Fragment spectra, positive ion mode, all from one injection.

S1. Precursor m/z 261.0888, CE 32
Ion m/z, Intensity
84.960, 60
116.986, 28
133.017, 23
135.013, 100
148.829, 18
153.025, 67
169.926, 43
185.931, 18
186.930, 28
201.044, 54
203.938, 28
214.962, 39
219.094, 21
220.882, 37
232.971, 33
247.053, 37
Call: Tentative composition C16H14NaO2+. This ion alone may not settle the call. The spectrum may be mixed. Retention 737 s.

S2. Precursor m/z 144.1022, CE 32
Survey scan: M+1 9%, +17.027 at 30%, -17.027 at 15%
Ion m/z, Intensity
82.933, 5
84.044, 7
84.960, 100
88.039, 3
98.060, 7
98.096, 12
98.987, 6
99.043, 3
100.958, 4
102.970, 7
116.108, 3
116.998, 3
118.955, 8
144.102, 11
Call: The ion is C7H14NO2+. Much of the strong signal is not assigned to this ion. Retention 737 s.

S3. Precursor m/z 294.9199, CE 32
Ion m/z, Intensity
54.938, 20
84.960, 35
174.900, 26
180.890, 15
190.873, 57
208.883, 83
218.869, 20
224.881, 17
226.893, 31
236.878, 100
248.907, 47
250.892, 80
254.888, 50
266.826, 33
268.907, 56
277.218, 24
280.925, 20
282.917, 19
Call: Likely inorganic or metal-containing ion. Estimated probability 0.80. Retention 737 s.

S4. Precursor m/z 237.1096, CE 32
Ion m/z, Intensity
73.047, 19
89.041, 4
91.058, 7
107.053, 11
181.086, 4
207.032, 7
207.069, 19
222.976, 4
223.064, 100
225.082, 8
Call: Likely siloxane background ion. Estimated probability 0.95. The spectrum may be mixed. Retention 737 s.

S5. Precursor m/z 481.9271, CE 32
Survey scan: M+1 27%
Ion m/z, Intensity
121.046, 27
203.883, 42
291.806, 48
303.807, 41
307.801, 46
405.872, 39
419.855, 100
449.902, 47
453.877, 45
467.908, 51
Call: Likely inorganic or metal-containing ion. Estimated probability 0.80. Retention 737 s.

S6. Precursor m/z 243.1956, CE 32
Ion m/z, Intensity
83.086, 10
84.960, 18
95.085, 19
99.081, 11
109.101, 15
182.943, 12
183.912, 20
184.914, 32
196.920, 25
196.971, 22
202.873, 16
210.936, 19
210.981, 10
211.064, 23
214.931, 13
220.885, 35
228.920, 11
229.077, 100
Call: Small ions: 109.101 C8H13+, 99.081 C6H11O+, 95.085 C7H11+, 83.086 C6H11+. No confident formula. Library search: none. The spectrum may be mixed. Retention 737 s.

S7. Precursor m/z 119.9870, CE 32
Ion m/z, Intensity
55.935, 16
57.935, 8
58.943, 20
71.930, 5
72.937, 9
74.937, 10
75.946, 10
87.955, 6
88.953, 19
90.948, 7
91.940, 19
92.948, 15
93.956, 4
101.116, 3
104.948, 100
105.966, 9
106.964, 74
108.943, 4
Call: Likely inorganic or metal-containing ion. Estimated probability 0.80. The spectrum may be mixed. Retention 738 s.

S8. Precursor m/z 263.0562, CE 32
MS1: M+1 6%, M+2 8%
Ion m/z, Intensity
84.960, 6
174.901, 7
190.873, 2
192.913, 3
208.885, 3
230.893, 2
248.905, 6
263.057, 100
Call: Likely inorganic or metal-containing ion. Estimated probability 0.80. Retention 738 s.

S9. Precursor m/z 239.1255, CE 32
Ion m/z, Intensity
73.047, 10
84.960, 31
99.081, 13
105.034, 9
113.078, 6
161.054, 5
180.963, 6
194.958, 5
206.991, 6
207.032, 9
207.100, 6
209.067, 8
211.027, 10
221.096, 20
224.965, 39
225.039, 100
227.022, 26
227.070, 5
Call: Likely siloxane background ion. Estimated probability 0.95. The spectrum may be mixed. Retention 738 s.

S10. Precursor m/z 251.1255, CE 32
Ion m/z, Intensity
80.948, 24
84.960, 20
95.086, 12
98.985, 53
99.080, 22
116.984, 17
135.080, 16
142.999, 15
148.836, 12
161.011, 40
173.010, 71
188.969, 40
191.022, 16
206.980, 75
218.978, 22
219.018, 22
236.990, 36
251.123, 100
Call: Small ions: 99.080 C6H11O+, 95.086 C7H11+. No confident formula. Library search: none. The spectrum may be mixed. Retention 738 s.

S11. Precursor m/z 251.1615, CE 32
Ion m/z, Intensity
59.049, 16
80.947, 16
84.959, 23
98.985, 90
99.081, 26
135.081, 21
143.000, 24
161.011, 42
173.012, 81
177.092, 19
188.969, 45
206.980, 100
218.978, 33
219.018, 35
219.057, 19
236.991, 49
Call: The ion is C13H24NaO3+. This ion alone may not settle the call. The spectrum may be mixed. Retention 739 s.

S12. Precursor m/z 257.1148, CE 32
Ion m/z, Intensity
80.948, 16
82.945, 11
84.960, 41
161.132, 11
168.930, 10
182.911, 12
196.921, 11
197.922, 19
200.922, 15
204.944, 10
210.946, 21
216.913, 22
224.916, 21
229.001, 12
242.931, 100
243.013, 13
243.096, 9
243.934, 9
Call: Likely inorganic or metal-containing ion. Estimated probability 0.80. The spectrum may be mixed. Retention 739 s.

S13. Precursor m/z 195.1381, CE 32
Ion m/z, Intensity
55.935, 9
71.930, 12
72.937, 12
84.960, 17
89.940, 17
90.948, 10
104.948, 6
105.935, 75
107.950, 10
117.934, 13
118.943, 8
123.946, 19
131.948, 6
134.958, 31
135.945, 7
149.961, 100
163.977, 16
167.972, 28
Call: The ion is C12H19O2+. May be an in-source fragment. Much of the strong signal is not assigned to this ion. The spectrum may be mixed. Retention 739 s.

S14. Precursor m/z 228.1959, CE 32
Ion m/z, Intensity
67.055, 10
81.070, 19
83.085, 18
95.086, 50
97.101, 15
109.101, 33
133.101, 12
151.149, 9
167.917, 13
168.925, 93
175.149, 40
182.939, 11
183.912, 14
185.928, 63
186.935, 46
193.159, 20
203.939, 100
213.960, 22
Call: The ion is C13H26NO2+. Much of the strong signal is not assigned to this ion. The spectrum may be mixed. Retention 740 s.

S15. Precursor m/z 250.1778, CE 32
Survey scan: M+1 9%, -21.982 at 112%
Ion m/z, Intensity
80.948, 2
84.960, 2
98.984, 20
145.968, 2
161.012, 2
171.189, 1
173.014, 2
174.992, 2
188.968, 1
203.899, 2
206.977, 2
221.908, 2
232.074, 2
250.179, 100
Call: The ion is C13H25NNaO2+. This ion alone may not settle the call. Retention 740 s.

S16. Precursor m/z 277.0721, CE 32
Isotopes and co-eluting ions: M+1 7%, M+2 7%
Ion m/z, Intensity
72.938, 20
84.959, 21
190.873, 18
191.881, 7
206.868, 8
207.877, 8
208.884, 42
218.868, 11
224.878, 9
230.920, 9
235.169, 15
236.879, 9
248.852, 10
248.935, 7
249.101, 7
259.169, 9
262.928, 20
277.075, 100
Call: Likely inorganic or metal-containing ion. Estimated probability 0.80. Retention 740 s.

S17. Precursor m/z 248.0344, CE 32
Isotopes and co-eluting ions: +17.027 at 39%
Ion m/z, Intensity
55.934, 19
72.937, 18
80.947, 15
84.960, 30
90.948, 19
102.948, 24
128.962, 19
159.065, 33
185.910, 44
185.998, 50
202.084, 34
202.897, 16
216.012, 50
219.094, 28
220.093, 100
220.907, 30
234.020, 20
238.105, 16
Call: Likely inorganic or metal-containing ion. A better scan would help confirm this. Estimated probability 0.78. Retention 741 s.

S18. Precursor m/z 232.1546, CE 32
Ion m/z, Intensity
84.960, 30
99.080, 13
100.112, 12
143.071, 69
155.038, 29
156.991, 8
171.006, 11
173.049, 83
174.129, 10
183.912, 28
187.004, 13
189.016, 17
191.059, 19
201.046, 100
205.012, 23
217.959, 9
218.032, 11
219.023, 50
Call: Small ions: 143.071 C7H11O3+, 100.112 C6H14N+, 99.080 C6H11O+. No confident formula. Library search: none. The spectrum may be mixed. Retention 741 s.

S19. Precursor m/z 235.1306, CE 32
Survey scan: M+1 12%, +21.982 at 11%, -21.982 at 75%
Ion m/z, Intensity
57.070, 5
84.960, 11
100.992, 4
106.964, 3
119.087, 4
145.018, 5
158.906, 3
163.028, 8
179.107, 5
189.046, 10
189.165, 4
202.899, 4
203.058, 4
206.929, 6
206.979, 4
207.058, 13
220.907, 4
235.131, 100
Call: The ion is C12H20NaO3+. This ion alone may not settle the call. Retention 741 s.

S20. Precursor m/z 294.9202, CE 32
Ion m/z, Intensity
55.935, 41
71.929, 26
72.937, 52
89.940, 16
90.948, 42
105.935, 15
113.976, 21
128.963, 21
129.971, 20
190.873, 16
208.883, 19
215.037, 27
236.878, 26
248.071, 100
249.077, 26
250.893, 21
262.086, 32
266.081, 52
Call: Likely inorganic or metal-containing ion. Estimated probability 0.80. The spectrum may be mixed. Retention 741 s.

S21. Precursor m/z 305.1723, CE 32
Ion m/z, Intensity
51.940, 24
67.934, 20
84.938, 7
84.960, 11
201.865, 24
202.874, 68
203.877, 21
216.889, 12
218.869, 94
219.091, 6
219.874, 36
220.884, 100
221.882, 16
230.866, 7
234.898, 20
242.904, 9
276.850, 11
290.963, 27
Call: Tentative composition C16H26NaO4+. This ion alone may not settle the call. Much of the strong signal is not assigned to this ion. The spectrum may be mixed. Retention 743 s.

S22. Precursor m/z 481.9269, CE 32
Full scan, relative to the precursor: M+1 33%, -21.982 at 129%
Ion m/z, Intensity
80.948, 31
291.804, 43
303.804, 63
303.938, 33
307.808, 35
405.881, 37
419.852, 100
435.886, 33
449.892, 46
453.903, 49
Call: Likely inorganic or metal-containing ion. Estimated probability 0.65. Retention 743 s.

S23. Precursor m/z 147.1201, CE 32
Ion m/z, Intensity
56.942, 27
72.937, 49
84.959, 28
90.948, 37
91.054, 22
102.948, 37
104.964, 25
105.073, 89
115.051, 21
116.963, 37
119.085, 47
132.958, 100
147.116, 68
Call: Mass differences fit C3H6 to 105.073. No confident formula. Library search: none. The spectrum may be mixed. Retention 744 s.

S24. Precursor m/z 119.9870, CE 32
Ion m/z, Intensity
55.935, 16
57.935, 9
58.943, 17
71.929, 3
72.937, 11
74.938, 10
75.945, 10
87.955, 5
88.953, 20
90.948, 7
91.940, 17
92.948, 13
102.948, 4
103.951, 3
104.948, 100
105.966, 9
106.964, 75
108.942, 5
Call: Likely inorganic or metal-containing ion. Estimated probability 0.80. The spectrum may be mixed. Retention 744 s.

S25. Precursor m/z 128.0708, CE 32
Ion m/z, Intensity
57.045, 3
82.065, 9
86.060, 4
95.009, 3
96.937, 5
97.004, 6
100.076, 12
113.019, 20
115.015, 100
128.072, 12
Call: Tentative composition C6H10NO2+. The call may need more than this one scan. Much of the strong signal is not assigned to this ion. The spectrum may be mixed. Retention 744 s.

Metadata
Organism: Homo sapiens
Instrument: Thermo Q Exactive HF-X Orbitrap
Preparation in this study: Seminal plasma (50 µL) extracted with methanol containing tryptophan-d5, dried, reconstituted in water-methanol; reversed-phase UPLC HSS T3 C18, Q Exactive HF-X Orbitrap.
Material: NIST SRM 1950 blood plasma
Run type: standard
Run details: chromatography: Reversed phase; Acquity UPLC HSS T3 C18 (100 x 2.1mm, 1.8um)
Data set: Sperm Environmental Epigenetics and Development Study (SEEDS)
